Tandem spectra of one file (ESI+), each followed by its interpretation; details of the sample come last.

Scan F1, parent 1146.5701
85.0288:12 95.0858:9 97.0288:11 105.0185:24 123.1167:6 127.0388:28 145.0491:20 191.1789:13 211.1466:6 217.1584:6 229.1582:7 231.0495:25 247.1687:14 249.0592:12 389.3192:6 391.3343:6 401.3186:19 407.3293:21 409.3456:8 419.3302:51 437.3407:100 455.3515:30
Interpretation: Fragments: 455.3515 C30H47O3+, 437.3407 C30H45O2+, 419.3302 C30H43O+, 231.0495 C9H11O7+, 127.0388 C6H7O3+, 105.0185 C3H5O4+. Ion C55H88NO24+, likely [M+NH4]+ of C55H84O24; structure open. Likely class: Prenol lipids. Confidence 0.82. Retention 7.0 min.

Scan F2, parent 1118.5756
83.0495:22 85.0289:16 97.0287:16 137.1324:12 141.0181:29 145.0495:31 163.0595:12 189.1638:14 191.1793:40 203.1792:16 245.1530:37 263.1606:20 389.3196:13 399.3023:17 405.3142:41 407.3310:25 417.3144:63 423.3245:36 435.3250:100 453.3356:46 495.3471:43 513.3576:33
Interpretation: Fragments: 495.3471 C32H47O4+, 453.3356 C30H45O3+, 435.3250 C30H43O2+, 417.3144 C30H41O+, 405.3142 C29H41O+, 191.1793 C14H23+. Tentatively Aesculioside IIf, CC=C(C)C(=O)OC1C(OC(C)=O)C2(CO)C(CC1(C)C)C1=CCC3C4(C)CCC(OC5OC(C(=O)O)C(O)C(OC6OC(CO)C(O)C6O)C5OC5OC(CO)C(O)C(O)C5O)C(C)(C)C4CCC3(C)C1(C)C(O)C2O or a related isomer (C54H84O23, [M+NH4]+). Confidence 0.52. Retention 6.6 min.

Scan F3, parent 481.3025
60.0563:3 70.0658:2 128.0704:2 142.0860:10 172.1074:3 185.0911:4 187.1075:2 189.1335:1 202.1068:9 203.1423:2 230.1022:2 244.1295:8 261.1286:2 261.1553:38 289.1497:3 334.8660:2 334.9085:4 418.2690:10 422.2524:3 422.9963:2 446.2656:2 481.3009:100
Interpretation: Formula candidates: C24H41N4O6+ (score 0.13, explains 84%). Small ions: 172.1074 C7H14N3O2+, 70.0658 C4H8N+. Retention 6.3 min.

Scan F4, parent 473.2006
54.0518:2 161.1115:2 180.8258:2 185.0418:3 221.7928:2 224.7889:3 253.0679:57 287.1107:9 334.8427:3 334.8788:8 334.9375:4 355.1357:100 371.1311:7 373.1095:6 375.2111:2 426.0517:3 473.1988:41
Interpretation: Formula candidates: C20H34NaO11+ (score 0.10, explains 59%). Retention 6.4 min.

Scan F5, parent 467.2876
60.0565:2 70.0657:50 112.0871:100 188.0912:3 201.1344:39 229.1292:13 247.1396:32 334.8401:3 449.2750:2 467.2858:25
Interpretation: Formula candidates: C23H39N4O6+ (score 0.20, explains 86%). Small ions: 112.0871 C5H10N3+, 70.0657 C4H8N+. Commonly read as 70.0657 (proline immonium), though other structures fit. Retention 6.2 min.

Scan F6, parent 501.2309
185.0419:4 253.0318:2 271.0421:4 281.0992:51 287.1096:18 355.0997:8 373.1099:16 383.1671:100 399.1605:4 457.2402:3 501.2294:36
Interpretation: Formula candidates: C22H38NaO11+ (score 0.55, explains 92%). If right, neutral C22H38O11, [M+Na]+. Retention 7.2 min.

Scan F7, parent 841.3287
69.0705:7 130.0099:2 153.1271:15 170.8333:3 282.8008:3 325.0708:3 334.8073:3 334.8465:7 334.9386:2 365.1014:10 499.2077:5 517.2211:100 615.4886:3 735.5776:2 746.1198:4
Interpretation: Precursor loses C12H20O10 to 517.2211. Small ions: 69.0705 C5H9+. Retention 6.8 min.

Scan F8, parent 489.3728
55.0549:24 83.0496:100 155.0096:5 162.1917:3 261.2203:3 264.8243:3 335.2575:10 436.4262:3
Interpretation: Small ions: 83.0496 C5H7O+, 55.0549 C4H7+. Retention 7.1 min.

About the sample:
Organism or sample type: Eryngium yuccifolium
MS platform: Orbitrap Fusion
Setting: botanical garden, adult live plants
Material: flower
Data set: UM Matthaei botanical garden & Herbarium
